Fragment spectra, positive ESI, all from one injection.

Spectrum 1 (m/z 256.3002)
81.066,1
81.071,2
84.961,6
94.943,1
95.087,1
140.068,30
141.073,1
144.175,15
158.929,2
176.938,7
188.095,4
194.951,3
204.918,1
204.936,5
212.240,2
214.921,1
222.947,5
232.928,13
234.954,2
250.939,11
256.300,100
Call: Composition C17H38N+; not identified further. A better scan would help confirm this. Retention time: 4.8 min.

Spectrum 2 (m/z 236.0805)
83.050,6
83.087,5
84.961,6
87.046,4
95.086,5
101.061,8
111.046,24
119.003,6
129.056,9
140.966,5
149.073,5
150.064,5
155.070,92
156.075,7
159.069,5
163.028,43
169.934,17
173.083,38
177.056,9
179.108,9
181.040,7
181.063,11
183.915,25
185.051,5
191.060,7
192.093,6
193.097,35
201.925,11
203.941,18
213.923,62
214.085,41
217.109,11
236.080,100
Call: Small ions: 111.046 C6H7O2+, 83.087 C6H11+. Retention time: 4.8 min.

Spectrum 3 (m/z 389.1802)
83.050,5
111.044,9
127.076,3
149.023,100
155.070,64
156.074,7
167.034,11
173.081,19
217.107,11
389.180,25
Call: [M+H]+ of C18H28O9; best candidate, uncertain: 1,4,7,14,17-pentaoxacyclotricosane-8,13,18,23-tetrone, O=C1CCCCC(=O)OCCOC(=O)CCCCC(=O)OCCOCCO1. Estimated probability 0.64. Retention time: 4.8 min.
Structure candidates for C18H28O9 [M+H]+, most likely first: 1,4,7,14,17-pentaoxacyclotricosane-8,13,18,23-tetrone, O=C1CCCCC(=O)OCCOC(=O)CCCCC(=O)OCCOCCO1, p=64%; not listed, p=36%
Peak assignments: 83.050 C5H7O+; 111.044 C6H7O2+; 149.023 C8H5O3+; 167.034 C8H7O4+; 173.081 C8H13O4+; 217.107 C10H17O5+; 389.180 C18H29O9+ precursor

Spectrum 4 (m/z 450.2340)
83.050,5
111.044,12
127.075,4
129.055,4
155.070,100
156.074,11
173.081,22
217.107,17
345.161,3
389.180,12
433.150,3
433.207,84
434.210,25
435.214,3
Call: [M+NH4]+ of C20H32O10, probably 1,4,7,14,17,20-hexaoxacyclohexacosane-8,13,21,26-tetrone, O=C1CCCCC(=O)OCCOCCOC(=O)CCCCC(=O)OCCOCCO1. Estimated probability 0.74. Retention time: 4.9 min.
Structure candidates for C20H32O10 [M+NH4]+, most likely first: 1,4,7,14,17,20-hexaoxacyclohexacosane-8,13,21,26-tetrone, O=C1CCCCC(=O)OCCOCCOC(=O)CCCCC(=O)OCCOCCO1, p=74%; not listed, p=26%
Peak assignments: 83.050 C5H7O+; 111.044 C6H7O2+; 173.081 C8H13O4+; 217.107 C10H17O5+; 389.180 C18H29O9+ (loss of C2H7NO); 433.207 C20H33O10+ (loss of NH3)

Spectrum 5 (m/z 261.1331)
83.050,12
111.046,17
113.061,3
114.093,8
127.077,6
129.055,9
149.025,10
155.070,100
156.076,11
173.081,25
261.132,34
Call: Reads as magnesium adduct ion (MgC12H19N3O2+). Estimated probability 0.65. Retention time: 4.9 min.

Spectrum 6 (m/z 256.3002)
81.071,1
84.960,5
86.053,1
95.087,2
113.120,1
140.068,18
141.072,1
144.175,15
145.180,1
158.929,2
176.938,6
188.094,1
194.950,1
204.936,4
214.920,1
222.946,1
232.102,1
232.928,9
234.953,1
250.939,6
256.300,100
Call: Composition C17H38N+; not identified further. A better scan would help confirm this. Retention time: 4.9 min.

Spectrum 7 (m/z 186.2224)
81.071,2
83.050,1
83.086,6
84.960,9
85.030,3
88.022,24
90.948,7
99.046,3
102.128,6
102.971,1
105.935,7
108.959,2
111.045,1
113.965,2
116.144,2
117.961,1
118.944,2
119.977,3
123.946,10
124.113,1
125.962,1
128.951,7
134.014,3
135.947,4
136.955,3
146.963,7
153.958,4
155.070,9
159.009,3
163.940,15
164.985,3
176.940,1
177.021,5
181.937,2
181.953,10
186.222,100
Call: Tentative composition C12H28N+. May be an in-source fragment. Retention time: 4.9 min.

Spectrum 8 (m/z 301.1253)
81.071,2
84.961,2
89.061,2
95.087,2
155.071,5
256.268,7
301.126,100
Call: Small ions: 95.087 C7H11+, 89.061 C4H9O2+, 81.071 C6H9+. Retention time: 4.9 min.

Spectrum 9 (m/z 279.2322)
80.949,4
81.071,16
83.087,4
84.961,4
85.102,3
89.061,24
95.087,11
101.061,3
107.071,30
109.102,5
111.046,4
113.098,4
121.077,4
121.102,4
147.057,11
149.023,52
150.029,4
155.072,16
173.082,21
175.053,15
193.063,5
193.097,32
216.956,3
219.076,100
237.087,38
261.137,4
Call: Composition C18H31O2+; not identified further. A better scan would help confirm this. Some main peaks are unassigned, so the spectrum may be mixed. Retention time: 4.9 min.

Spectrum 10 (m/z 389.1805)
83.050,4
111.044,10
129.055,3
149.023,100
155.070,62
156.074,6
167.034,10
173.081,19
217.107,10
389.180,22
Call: [M+H]+ of C18H28O9; best candidate, uncertain: 1,4,7,14,17-pentaoxacyclotricosane-8,13,18,23-tetrone, O=C1CCCCC(=O)OCCOC(=O)CCCCC(=O)OCCOCCO1. Estimated probability 0.64. Retention time: 4.9 min.
Structure candidates for C18H28O9 [M+H]+, most likely first: 1,4,7,14,17-pentaoxacyclotricosane-8,13,18,23-tetrone, O=C1CCCCC(=O)OCCOC(=O)CCCCC(=O)OCCOCCO1, p=64%; not listed, p=36%
Peak assignments: 83.050 C5H7O+; 111.044 C6H7O2+; 149.023 C8H5O3+; 167.034 C8H7O4+; 173.081 C8H13O4+; 217.107 C10H17O5+; 389.180 C18H29O9+ precursor

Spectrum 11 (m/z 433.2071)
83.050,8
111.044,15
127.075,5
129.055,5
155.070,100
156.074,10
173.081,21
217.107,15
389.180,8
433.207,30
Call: [M+H]+ of C20H32O10; best candidate, uncertain: 1,4,7,14,17,20-hexaoxacyclohexacosane-8,13,21,26-tetrone, O=C1CCCCC(=O)OCCOCCOC(=O)CCCCC(=O)OCCOCCO1. Estimated probability 0.67. Retention time: 4.9 min.
Structure candidates for C20H32O10 [M+H]+, most likely first: 1,4,7,14,17,20-hexaoxacyclohexacosane-8,13,21,26-tetrone, O=C1CCCCC(=O)OCCOCCOC(=O)CCCCC(=O)OCCOCCO1, p=67%; not listed, p=33%
Peak assignments: 83.050 C5H7O+; 111.044 C6H7O2+; 127.075 C7H11O2+; 129.055 C6H9O3+; 173.081 C8H13O4+; 217.107 C10H17O5+; 389.180 C18H29O9+ (loss of C2H4O); 433.207 C20H33O10+ precursor

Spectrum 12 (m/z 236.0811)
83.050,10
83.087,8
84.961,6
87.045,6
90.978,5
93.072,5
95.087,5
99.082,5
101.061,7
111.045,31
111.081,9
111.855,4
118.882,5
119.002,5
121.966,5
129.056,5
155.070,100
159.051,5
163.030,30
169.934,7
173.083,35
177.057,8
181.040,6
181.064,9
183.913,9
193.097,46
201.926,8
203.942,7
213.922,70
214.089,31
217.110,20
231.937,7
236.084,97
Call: Small ions: 87.045 C4H7O2+, 83.087 C6H11+. Retention time: 4.9 min.

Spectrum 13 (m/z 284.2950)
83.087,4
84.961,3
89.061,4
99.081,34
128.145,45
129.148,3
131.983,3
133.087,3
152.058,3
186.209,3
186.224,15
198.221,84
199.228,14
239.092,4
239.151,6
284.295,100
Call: C18H38NO+; most likely C18H37NO as [M+H]+. No structure assigned. A better scan would help confirm this. Estimated probability 0.82. Retention time: 4.9 min.
Peak assignments: 83.087 C6H11+; 99.081 C6H11O+; 128.145 C8H18N+; 198.221 C13H28N+ (loss of C5H10O); 284.295 C18H38NO+ precursor

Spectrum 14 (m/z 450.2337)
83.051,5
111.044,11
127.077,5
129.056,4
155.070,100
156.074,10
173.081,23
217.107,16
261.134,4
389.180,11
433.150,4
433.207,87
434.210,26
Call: [M+NH4]+ of C20H32O10, probably 1,4,7,14,17,20-hexaoxacyclohexacosane-8,13,21,26-tetrone, O=C1CCCCC(=O)OCCOCCOC(=O)CCCCC(=O)OCCOCCO1. Class: Carboxylic acids and derivatives. Estimated probability 0.74. Retention time: 4.9 min.
Structure candidates for C20H32O10 [M+NH4]+, most likely first: 1,4,7,14,17,20-hexaoxacyclohexacosane-8,13,21,26-tetrone, O=C1CCCCC(=O)OCCOCCOC(=O)CCCCC(=O)OCCOCCO1, p=74%; not listed, p=26%
Peak assignments: 83.051 C5H7O+; 111.044 C6H7O2+; 127.077 C7H11O2+; 173.081 C8H13O4+; 217.107 C10H17O5+; 389.180 C18H29O9+ (loss of C2H7NO); 433.207 C20H33O10+ (loss of NH3)

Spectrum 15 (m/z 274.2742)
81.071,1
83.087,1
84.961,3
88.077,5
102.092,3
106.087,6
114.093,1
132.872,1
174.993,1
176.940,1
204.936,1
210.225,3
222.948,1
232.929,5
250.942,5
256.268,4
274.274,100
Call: Composition C16H36NO2+; not identified further. A better scan would help confirm this. Retention time: 5.0 min.

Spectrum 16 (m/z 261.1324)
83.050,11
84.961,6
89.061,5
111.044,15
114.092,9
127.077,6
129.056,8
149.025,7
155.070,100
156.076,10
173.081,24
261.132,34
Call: Reads as magnesium adduct ion (MgC12H19N3O2+). Estimated probability 0.65. Retention time: 5.0 min.

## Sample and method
Organism or sample type: Homo sapiens
Acquired on: Q Exactive
Preparation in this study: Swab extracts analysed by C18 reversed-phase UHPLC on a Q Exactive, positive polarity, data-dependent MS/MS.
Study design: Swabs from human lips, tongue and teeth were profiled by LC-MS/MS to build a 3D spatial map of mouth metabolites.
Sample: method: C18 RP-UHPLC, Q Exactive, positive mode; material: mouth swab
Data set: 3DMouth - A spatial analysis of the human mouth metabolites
Keywords: Human, Swab, Mouth, Teeth
MassIVE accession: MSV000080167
